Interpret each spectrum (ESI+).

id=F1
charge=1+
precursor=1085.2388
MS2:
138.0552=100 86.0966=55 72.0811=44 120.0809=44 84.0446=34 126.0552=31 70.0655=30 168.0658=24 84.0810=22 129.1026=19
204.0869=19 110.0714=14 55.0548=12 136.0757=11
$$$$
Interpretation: Small ions: 168.0658 C8H10NO3+, 138.0552 C7H8NO2+, 136.0757 C8H10NO+, 129.1026 C6H13N2O+, 126.0552 C6H8NO2+, 120.0809 C8H10N+, 110.0714 C5H8N3+, 86.0966 C5H12N+, 84.0810 C5H10N+, 84.0446 C4H6NO+, 72.0811 C4H10N+, 70.0655 C4H8N+, 55.0548 C4H7+. Commonly read as 120.0809 (phenylalanine immonium), 86.0966 (leucine or isoleucine immonium), 84.0810 (lysine or pipecolate immonium), though other structures fit. Retention time: 4.2 min.

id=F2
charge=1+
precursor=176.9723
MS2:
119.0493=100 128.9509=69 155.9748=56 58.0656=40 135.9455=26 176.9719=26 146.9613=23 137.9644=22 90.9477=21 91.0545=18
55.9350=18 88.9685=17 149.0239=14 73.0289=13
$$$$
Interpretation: Reads as inorganic or metal-containing ion. Estimated probability 0.80. Retention time: 5.4 min.

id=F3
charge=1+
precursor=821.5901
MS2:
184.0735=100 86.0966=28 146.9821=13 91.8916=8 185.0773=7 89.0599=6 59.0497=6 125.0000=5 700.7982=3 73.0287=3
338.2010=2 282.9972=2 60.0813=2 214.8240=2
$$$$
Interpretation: Tentative composition C47H83NO8P+. Retention time: 7.0 min.

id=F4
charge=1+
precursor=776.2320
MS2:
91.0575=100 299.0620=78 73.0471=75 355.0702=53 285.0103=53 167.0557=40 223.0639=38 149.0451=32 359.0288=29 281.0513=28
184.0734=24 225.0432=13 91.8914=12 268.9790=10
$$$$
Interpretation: Small ions: 149.0451 C5H9O5+. Retention time: 7.6 min.

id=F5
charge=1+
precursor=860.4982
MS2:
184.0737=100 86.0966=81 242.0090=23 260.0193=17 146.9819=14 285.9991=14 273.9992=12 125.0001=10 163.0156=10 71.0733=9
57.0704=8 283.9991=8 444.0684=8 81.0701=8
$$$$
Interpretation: Small ions: 86.0966 C5H12N+, 81.0701 C6H9+, 57.0704 C4H9+. Retention time: 8.2 min.

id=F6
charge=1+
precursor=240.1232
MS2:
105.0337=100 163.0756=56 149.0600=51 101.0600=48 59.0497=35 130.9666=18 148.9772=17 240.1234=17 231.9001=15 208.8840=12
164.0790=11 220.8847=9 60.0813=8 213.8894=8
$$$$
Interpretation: Tentative composition C12H18NO4+. Another ion of the same compound would help confirm this. Estimated probability 0.55. Retention time: 8.8 min.
Peak formulas, by exact mass: 240.1234 C12H18NO4+ precursor; 163.0756 C10H11O2+; 149.0600 C9H9O2+; 105.0337 C7H5O+; 101.0600 C5H9O2+; 60.0813 C3H10N+; 59.0497 C3H7O+

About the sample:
Instrument: Q Exactive
Method: C18 positive mode DDA Q Exactive
Run type: blank
Title: Maternal Infant Mouse Antibiotics
Keywords: antibiotics, milk
